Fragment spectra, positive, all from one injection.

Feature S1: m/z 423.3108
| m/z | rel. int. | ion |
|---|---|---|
| 107.0855 | 130 | C8H11+ |
| 109.0648 | 92 | C7H9O+ |
| 109.1012 | 350 | C8H13+ |
| 111.0804 | 91 | C7H11O+ |
| 119.0855 | 121 | C9H11+ |
| 121.1012 | 384 | C9H13+ |
| 123.0803 | 87 | C8H11O+ |
| 123.1168 | 68 | C9H15+ |
| 125.0964 | 67 | C8H13O+ |
| 125.1326 | 97 | C9H17+ |
| 127.1117 | 999 | C8H15O+ |
| 133.1012 | 177 | C10H13+ |
| 135.1168 | 153 | C10H15+ |
| 137.0961 | 137 | C9H13O+ |
| 138.0551 | 89 |  |
| 139.1117 | 183 | C9H15O+ |
| 147.1168 | 129 | C11H15+ |
| 149.0961 | 211 | C10H13O+ |
| 149.1325 | 111 | C11H17+ |
| 151.1482 | 107 | C11H19+ |
| 153.1274 | 74 | C10H17O+ |
| 155.1067 | 174 | C9H15O2+ |
| 159.1169 | 80 | C12H15+ |
| 161.1326 | 84 | C12H17+ |
| 167.1067 | 124 | C10H15O2+ |
| 171.1014 | 168 | C9H15O3+ |
| 173.1325 | 74 | C13H17+ |
| 175.1483 | 207 | C13H19+ |
| 177.1275 | 143 | C12H17O+ |
| 179.1065 | 64 | C11H15O2+ |
| 193.1587 | 156 | C13H21O+ |
| 195.1379 | 69 | C12H19O2+ |
| 205.1223 | 190 | C13H17O2+ |
| 223.1327 | 111 | C13H19O3+ |
| 241.1434 | 187 | C13H21O4+ |
| 281.1747 | 65 | C16H25O4+ |
Which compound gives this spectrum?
Ion formula probably C25H43O5+. Retention 5.0 min.
Possible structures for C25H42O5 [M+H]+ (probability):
- Tasnemoxide C, C=C(CCCC1(C)CCC(C(C)C(=O)OC)OO1)CCC1(O)C(=C)CCCC1(C)C: 8%
- muqubilin B, C=C1CCCC(C)(C)C1(O)CCC(C)=CCCC1(C)CCC(C(C)C(=O)OC)OO1: 7%
- none of these: 85%

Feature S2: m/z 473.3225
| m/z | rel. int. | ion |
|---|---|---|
| 109.1012 | 26 |  |
| 116.0706 | 999 | C5H10NO2+ |
| 117.0739 | 18 |  |
| 121.1012 | 17 |  |
| 123.0416 | 16 |  |
| 135.1168 | 23 |  |
| 144.0655 | 242 | C6H10NO3+ |
| 158.0812 | 34 |  |
| 161.1325 | 18 |  |
| 162.0760 | 812 | C6H12NO4+ |
| 163.0797 | 20 |  |
| 186.0762 | 35 |  |
| 207.2108 | 19 |  |
| 231.2105 | 66 | C17H27+ |
| 249.2212 | 240 | C17H29O+ |
| 250.2246 | 21 |  |
| 266.2477 | 275 | C17H32NO+ |
| 267.2314 | 17 |  |
| 267.2512 | 16 |  |
| 277.2161 | 189 | C18H29O2+ |
| 278.2198 | 23 |  |
| 294.2427 | 365 | C18H32NO2+ |
| 295.2268 | 99 | C18H31O3+ |
| 295.2460 | 39 |  |
| 312.2529 | 128 | C18H34NO3+ |
| 313.2371 | 30 |  |
| 330.2637 | 47 | C18H36NO4+ |
| 349.0598 | 34 |  |
| 367.0700 | 17 |  |
| 372.0760 | 17 |  |
| 409.3059 | 178 | C23H41N2O4+ |
| 410.2901 | 27 |  |
| 427.3160 | 29 |  |
| 437.3014 | 62 | C24H41N2O5+ |
| 455.3123 | 18 |  |
| 473.3220 | 357 | C24H45N2O7+ (precursor) |
Best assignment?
Ion formula probably C24H45N2O7+. Retention 5.1 min.

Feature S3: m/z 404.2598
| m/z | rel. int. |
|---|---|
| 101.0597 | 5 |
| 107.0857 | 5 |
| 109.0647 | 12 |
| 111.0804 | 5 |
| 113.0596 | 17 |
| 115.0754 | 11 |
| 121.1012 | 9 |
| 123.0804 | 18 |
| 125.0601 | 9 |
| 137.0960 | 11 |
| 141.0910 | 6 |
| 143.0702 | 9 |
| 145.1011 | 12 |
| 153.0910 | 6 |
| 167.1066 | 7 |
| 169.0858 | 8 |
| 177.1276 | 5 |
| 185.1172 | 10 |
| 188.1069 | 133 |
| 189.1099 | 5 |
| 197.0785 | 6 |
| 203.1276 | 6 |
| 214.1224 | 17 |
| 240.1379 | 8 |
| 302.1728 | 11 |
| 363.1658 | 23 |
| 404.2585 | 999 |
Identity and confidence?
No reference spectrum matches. Formula: undetermined. Fragments with one fitting formula: 145.1011 C11H13+, 125.0601 C7H9O2+, 123.0804 C8H11O+, 121.1012 C9H13+, 115.0754 C6H11O2+. Retention 5.2 min.

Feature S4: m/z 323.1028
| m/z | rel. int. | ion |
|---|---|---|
| 109.1012 | 15 |  |
| 123.0802 | 13 |  |
| 137.0959 | 12 |  |
| 139.1117 | 24 |  |
| 152.0706 | 21 |  |
| 206.0840 | 15 |  |
| 263.0815 | 277 | C16H11N2O2+ |
| 264.0851 | 22 |  |
| 281.0920 | 480 | C16H13N2O3+ |
| 282.0958 | 30 |  |
| 309.0869 | 999 | C17H13N2O4+ |
| 310.0904 | 91 |  |
| 323.1027 | 416 | C18H15N2O4+ (precursor) |
What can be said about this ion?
[M+H]+ of C18H14N2O4; best candidate, uncertain: COC(=O)c1cc2c([nH]c3ccccc32)c(-c2ccc(CO)o2)n1. Retention 5.2 min.
Possible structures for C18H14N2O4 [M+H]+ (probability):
- COC(=O)c1cc2c([nH]c3ccccc32)c(-c2ccc(CO)o2)n1: 63%
- none of these: 37%

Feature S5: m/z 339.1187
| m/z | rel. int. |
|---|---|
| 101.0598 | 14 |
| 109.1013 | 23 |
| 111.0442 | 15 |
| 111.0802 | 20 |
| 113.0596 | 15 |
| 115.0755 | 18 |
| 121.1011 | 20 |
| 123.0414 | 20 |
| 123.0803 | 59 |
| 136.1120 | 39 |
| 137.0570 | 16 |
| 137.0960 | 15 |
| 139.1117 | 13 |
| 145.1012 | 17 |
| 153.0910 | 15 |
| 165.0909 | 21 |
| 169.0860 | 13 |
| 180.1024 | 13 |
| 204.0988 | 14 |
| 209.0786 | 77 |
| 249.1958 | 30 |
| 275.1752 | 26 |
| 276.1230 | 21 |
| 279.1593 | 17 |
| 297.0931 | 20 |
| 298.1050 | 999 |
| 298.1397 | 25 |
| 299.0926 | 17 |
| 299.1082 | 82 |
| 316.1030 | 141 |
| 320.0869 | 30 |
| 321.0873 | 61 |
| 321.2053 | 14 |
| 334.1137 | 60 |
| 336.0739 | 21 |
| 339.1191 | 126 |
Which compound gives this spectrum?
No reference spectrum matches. Candidate ion formulas, none certain: C15H19N2O7+ 0.14. Retention 5.3 min.

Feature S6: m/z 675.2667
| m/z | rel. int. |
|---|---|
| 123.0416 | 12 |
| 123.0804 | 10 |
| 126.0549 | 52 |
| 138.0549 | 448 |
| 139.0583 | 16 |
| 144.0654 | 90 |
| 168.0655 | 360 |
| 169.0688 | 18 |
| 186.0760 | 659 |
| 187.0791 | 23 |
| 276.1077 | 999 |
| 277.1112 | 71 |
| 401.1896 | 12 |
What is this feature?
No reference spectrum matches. Candidate ion formulas, none certain: C35H39N4O10+ 0.15. Fragments with one fitting formula: 144.0654 C6H10NO3+. Retention 5.3 min.

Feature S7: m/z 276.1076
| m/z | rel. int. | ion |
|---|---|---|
| 105.0698 | 37 |  |
| 112.0392 | 133 | C5H6NO2+ |
| 117.0698 | 38 |  |
| 119.0856 | 25 |  |
| 121.0647 | 17 |  |
| 126.0549 | 202 | C6H8NO2+ |
| 131.0855 | 37 |  |
| 133.1012 | 32 |  |
| 138.0549 | 999 | C7H8NO2+ |
| 139.0582 | 36 |  |
| 144.0655 | 195 | C6H10NO3+ |
| 145.0645 | 19 |  |
| 145.1011 | 87 |  |
| 149.0597 | 29 |  |
| 154.0499 | 38 |  |
| 159.0804 | 32 |  |
| 159.1168 | 340 |  |
| 160.1200 | 19 |  |
| 161.1325 | 67 |  |
| 164.0706 | 17 |  |
| 165.0910 | 169 | C10H13O2+ |
| 168.0655 | 237 | C8H10NO3+ |
| 172.0604 | 34 |  |
| 175.0753 | 62 |  |
| 186.0760 | 118 | C8H12NO4+ |
| 187.1116 | 123 |  |
| 198.1279 | 22 |  |
| 216.1019 | 164 |  |
| 216.1382 | 61 |  |
| 217.0859 | 67 |  |
| 234.1124 | 26 |  |
| 235.0960 | 22 |  |
| 258.1123 | 21 |  |
| 258.1488 | 21 |  |
| 259.0964 | 50 |  |
| 276.1077 | 24 | C11H18NO7+ (precursor) |
Annotation?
Likely formula C11H17NO7 ([M+H]+, ion C11H18NO7+). Retention 5.4 min.
Possible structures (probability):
- N-Acetylmuramic Acid, CC(=O)NC1C(O)OC(CO)C(O)C1OC(C)C(=O)O as [M+H-H2O]+: 14%
- CC(O)=NC1C2OCC(O2)C(O)C1OC(C)C(=O)O as [M+H]+: 12%
- none of these: 74%

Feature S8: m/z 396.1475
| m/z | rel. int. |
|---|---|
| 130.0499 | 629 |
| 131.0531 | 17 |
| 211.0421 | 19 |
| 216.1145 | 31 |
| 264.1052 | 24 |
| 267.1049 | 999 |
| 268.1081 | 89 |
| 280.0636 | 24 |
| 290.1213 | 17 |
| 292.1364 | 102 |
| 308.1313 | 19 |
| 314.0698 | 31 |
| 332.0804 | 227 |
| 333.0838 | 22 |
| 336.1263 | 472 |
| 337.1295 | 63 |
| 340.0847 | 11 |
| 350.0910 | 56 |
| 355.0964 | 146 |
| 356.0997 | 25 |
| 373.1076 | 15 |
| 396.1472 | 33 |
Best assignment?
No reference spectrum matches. Candidate ion formulas, none certain: C19H26NO6S+ 0.25. Losses from the precursor: C2H4O2 to 336.1263, C5H7NO3 to 267.1049. Fragments with one fitting formula: 130.0499 C5H8NO3+. Retention 5.4 min.

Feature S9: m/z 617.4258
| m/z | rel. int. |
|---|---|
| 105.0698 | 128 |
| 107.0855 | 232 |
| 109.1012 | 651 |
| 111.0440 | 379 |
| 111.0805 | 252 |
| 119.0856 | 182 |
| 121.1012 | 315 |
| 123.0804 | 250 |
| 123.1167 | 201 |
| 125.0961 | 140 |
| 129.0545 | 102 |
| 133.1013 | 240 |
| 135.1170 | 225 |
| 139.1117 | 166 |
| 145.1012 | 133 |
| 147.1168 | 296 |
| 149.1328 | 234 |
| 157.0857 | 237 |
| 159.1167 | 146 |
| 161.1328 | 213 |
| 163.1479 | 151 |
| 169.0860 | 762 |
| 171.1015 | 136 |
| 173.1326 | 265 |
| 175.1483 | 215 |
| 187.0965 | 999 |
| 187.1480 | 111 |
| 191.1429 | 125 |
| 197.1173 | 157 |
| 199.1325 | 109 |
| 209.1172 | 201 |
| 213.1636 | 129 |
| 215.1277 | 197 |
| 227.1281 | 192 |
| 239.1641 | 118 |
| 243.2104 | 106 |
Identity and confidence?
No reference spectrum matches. Candidate ion formulas, none certain: C33H61O10+ 0.76. Top candidate: [M+H]+ of C33H60O10. Assuming C33H61O10+: assigned ions: 243.2104 C18H27+, 239.1641 C14H23O3+, 227.1281 C12H19O4+, 215.1277 C11H19O4+, 213.1636 C16H21+, 209.1172 C12H17O3+, 199.1325 C11H19O3+, 197.1173 C11H17O3+, 191.1429 C13H19O+, 187.1480 C14H19+, 187.0965 C9H15O4+, 175.1483 C13H19+, 173.1326 C13H17+, 171.1015 C9H15O3+, 169.0860 C9H13O3+, 163.1479 C12H19+, 161.1328 C12H17+, 159.1167 C12H15+, 157.0857 C8H13O3+, 149.1328 C11H17+, 147.1168 C11H15+, 145.1012 C11H13+, 139.1117 C9H15O+, 135.1170 C10H15+, 133.1013 C10H13+, 129.0545 C6H9O3+, 125.0961 C8H13O+, 123.1167 C9H15+, 123.0804 C8H11O+, 121.1012 C9H13+, 119.0856 C9H11+, 111.0805 C7H11O+, 111.0440 C6H7O2+, 109.1012 C8H13+, 107.0855 C8H11+, 105.0698 C8H9+. Retention 5.4 min.

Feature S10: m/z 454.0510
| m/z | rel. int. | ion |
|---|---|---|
| 101.0597 | 35 |  |
| 109.0282 | 13 |  |
| 113.0596 | 23 |  |
| 114.9869 | 14 |  |
| 115.0753 | 27 |  |
| 119.0858 | 20 |  |
| 121.1014 | 23 |  |
| 123.0416 | 30 |  |
| 123.0804 | 40 |  |
| 126.0549 | 110 | C6H8NO2+ |
| 138.0550 | 999 | C7H8NO2+ |
| 139.0582 | 38 |  |
| 139.0755 | 13 |  |
| 141.0909 | 22 |  |
| 144.0656 | 178 | C6H10NO3+ |
| 168.0656 | 484 | C8H10NO3+ |
| 169.0686 | 37 |  |
| 171.0039 | 13 |  |
| 186.0761 | 573 | C8H12NO4+ |
| 187.0361 | 12 |  |
| 187.0796 | 27 |  |
| 195.0992 | 13 |  |
| 209.0785 | 40 |  |
| 212.1877 | 13 |  |
| 223.0942 | 18 |  |
| 276.1078 | 337 |  |
| 277.1111 | 18 |  |
| 283.1155 | 12 |  |
| 288.1417 | 74 |  |
| 288.2018 | 12 |  |
| 320.8236 | 12 |  |
| 327.2955 | 12 |  |
| 382.0735 | 11 |  |
| 394.8240 | 11 |  |
Best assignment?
Likely formula C11H21NO14P2 ([M+H]+, ion C11H22NO14P2+). Retention 5.5 min.
Possible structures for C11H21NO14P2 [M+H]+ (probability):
- CC(=O)NC1C(OP(=O)(O)OP(=O)(O)O)OC(CO)C(O)C1OC(C)C(=O)O: 45%
- none of these: 55%

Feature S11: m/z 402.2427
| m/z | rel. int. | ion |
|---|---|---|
| 107.0853 | 6 |  |
| 109.0648 | 14 | C7H9O+ |
| 109.1014 | 5 |  |
| 111.0803 | 6 |  |
| 113.0597 | 10 | C6H9O2+ |
| 119.0491 | 18 | C8H7O+ |
| 121.1012 | 8 | C9H13+ |
| 123.0417 | 7 |  |
| 123.0804 | 20 | C8H11O+ |
| 137.0573 | 5 |  |
| 137.0960 | 8 | C9H13O+ |
| 139.0752 | 6 |  |
| 153.0907 | 6 |  |
| 169.0859 | 8 |  |
| 186.0913 | 173 | C12H12NO+ |
| 187.0949 | 13 |  |
| 197.0783 | 7 |  |
| 212.1068 | 17 | C14H14NO+ |
| 226.1214 | 5 |  |
| 236.1068 | 5 |  |
| 238.1218 | 8 | C16H16NO+ |
| 255.1203 | 10 |  |
| 320.1342 | 9 |  |
| 337.1151 | 9 |  |
| 343.1497 | 8 |  |
| 361.1613 | 16 |  |
| 362.1571 | 15 |  |
| 402.2427 | 999 | C27H32NO2+ (precursor) |
Best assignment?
Ion formula probably C27H32NO2+. Retention 5.5 min.

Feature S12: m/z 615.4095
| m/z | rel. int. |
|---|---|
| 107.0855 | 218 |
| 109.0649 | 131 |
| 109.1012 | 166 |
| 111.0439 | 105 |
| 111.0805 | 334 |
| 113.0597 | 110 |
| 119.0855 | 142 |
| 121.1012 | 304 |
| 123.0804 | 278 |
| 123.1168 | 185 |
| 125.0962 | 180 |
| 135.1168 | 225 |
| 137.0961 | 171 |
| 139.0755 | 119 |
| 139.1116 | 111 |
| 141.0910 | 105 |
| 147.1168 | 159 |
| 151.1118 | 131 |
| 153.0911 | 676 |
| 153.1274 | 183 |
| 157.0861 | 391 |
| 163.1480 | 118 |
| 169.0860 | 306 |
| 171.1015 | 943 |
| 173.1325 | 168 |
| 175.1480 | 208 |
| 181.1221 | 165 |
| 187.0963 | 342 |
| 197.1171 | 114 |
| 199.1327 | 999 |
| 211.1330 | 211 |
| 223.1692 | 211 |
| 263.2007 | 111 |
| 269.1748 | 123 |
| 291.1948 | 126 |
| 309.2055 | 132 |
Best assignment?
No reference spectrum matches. Candidate ion formulas, none certain: C33H59O10+ 0.74. Top candidate: [M+H]+ of C33H58O10. Assuming C33H59O10+: assigned ions: 309.2055 C18H29O4+, 291.1948 C18H27O3+, 269.1748 C15H25O4+, 263.2007 C17H27O2+, 223.1692 C14H23O2+, 211.1330 C12H19O3+, 199.1327 C11H19O3+, 197.1171 C11H17O3+, 187.0963 C9H15O4+, 181.1221 C11H17O2+, 175.1480 C13H19+, 173.1325 C13H17+, 171.1015 C9H15O3+, 169.0860 C9H13O3+, 163.1480 C12H19+, 157.0861 C8H13O3+, 153.1274 C10H17O+, 153.0911 C9H13O2+, 151.1118 C10H15O+, 147.1168 C11H15+, 141.0910 C8H13O2+, 139.1116 C9H15O+, 139.0755 C8H11O2+, 137.0961 C9H13O+, 135.1168 C10H15+, 125.0962 C8H13O+, 123.1168 C9H15+, 123.0804 C8H11O+, 121.1012 C9H13+, 119.0855 C9H11+, 113.0597 C6H9O2+, 111.0805 C7H11O+, 111.0439 C6H7O2+, 109.1012 C8H13+, 109.0649 C7H9O+, 107.0855 C8H11+. Retention 6.1 min.

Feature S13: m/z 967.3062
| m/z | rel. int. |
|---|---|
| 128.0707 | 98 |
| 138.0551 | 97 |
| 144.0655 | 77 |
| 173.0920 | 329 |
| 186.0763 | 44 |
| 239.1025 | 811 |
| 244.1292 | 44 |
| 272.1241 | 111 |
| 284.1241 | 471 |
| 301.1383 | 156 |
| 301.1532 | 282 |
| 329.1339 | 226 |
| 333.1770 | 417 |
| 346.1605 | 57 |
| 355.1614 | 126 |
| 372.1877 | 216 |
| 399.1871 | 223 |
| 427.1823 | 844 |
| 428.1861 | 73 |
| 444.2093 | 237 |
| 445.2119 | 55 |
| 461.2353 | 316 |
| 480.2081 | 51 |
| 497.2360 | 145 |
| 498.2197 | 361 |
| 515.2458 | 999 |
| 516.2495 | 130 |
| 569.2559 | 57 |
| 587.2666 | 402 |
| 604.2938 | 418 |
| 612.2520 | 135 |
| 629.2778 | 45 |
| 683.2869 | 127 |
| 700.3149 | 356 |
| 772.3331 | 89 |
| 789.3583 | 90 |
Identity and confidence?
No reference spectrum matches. Formula: undetermined. Fragments with one fitting formula: 173.0920 C7H13N2O3+, 144.0655 C6H10NO3+, 138.0551 C7H8NO2+, 128.0707 C6H10NO2+. Retention 6.1 min.

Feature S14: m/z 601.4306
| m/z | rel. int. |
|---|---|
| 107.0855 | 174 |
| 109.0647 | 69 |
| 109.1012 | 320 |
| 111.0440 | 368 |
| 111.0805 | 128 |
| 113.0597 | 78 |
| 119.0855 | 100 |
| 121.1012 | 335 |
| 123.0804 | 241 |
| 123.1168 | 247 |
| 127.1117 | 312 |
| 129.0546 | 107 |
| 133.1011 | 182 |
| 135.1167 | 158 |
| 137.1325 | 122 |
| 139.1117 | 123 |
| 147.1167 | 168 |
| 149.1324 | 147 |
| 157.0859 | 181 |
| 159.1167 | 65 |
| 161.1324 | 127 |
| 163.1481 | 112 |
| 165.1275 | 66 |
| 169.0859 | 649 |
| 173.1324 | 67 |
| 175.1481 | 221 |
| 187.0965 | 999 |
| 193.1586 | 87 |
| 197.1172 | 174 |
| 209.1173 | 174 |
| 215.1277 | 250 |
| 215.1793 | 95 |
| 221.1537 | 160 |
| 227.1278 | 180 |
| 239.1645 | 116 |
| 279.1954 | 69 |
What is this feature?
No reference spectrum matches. Candidate ion formulas, none certain: C33H61O9+ 0.76. Top candidate: [M+H]+ of C33H60O9. Assuming C33H61O9+: peaks explained: 279.1954 C17H27O3+, 239.1645 C14H23O3+, 227.1278 C12H19O4+, 221.1537 C14H21O2+, 215.1793 C16H23+, 215.1277 C11H19O4+, 209.1173 C12H17O3+, 197.1172 C11H17O3+, 193.1586 C13H21O+, 187.0965 C9H15O4+, 175.1481 C13H19+, 173.1324 C13H17+, 169.0859 C9H13O3+, 165.1275 C11H17O+, 163.1481 C12H19+, 161.1324 C12H17+, 159.1167 C12H15+, 157.0859 C8H13O3+, 149.1324 C11H17+, 147.1167 C11H15+, 139.1117 C9H15O+, 137.1325 C10H17+, 135.1167 C10H15+, 133.1011 C10H13+, 129.0546 C6H9O3+, 127.1117 C8H15O+, 123.1168 C9H15+, 123.0804 C8H11O+, 121.1012 C9H13+, 119.0855 C9H11+, 113.0597 C6H9O2+, 111.0805 C7H11O+, 111.0440 C6H7O2+, 109.1012 C8H13+, 109.0647 C7H9O+, 107.0855 C8H11+. Retention 6.4 min.

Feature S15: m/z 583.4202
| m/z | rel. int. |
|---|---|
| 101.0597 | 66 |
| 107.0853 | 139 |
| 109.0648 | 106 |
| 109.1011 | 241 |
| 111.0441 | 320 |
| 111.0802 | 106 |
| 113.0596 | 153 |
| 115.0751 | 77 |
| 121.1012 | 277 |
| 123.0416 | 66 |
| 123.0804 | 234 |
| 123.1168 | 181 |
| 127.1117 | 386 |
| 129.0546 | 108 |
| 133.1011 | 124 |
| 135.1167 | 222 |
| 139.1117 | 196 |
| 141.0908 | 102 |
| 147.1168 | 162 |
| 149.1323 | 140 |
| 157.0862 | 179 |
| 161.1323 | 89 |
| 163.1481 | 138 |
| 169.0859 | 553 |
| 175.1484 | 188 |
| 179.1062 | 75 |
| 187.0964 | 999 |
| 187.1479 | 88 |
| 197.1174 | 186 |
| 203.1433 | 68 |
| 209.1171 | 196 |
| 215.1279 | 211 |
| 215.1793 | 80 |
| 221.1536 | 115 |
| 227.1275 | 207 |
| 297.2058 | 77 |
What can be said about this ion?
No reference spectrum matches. Candidate ion formulas, none certain: C33H59O8+ 0.80. Top candidate: [M+H]+ of C33H58O8. Assuming C33H59O8+: fragment formulas: 297.2058 C17H29O4+, 227.1275 C12H19O4+, 221.1536 C14H21O2+, 215.1793 C16H23+, 215.1279 C11H19O4+, 209.1171 C12H17O3+, 203.1433 C14H19O+, 197.1174 C11H17O3+, 187.1479 C14H19+, 187.0964 C9H15O4+, 179.1062 C11H15O2+, 175.1484 C13H19+, 169.0859 C9H13O3+, 163.1481 C12H19+, 161.1323 C12H17+, 157.0862 C8H13O3+, 149.1323 C11H17+, 147.1168 C11H15+, 141.0908 C8H13O2+, 139.1117 C9H15O+, 135.1167 C10H15+, 133.1011 C10H13+, 129.0546 C6H9O3+, 127.1117 C8H15O+, 123.1168 C9H15+, 123.0804 C8H11O+, 121.1012 C9H13+, 115.0751 C6H11O2+, 113.0596 C6H9O2+, 111.0802 C7H11O+, 111.0441 C6H7O2+, 109.1011 C8H13+, 109.0648 C7H9O+, 107.0853 C8H11+, 101.0597 C5H9O2+. Retention 6.4 min.

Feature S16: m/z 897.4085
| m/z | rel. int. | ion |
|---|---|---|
| 109.0284 | 64 | C6H5O2+ |
| 109.1011 | 13 |  |
| 123.1167 | 14 |  |
| 127.0389 | 42 | C6H7O3+ |
| 145.0495 | 13 |  |
| 155.0104 | 19 |  |
| 163.0601 | 39 |  |
| 173.0210 | 320 | C3H10O6P+ |
| 221.2264 | 15 |  |
| 239.2365 | 18 |  |
| 243.0267 | 17 |  |
| 261.0369 | 484 | C6H14O9P+ |
| 262.0398 | 18 |  |
| 313.2738 | 16 |  |
| 335.0737 | 999 | C9H20O11P+ |
| 336.0766 | 45 |  |
| 383.2792 | 69 | C22H39O5+ |
| 401.2903 | 18 |  |
Which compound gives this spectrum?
Ion formula probably C37H70O22P+. Retention 6.7 min.
Possible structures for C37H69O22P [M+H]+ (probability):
- LPIM2(16:0/0:0), CCCCCCCCCCCCCCCC(=O)OCC(O)COP(=O)(O)OC1C(OC2OC(CO)C(O)C(O)C2O)C(O)C(O)C(O)C1OC1OC(CO)C(O)C(O)C1O: 37%
- none of these: 63%

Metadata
Organism: Streptomyces sp.
MS platform: Q Exactive
Medium: ISP-2 agar
Material: culture extract
Time: 14 days
Extract: methanol
Method: C18 reversed phase, positive mode DDA, Q Exactive
Project: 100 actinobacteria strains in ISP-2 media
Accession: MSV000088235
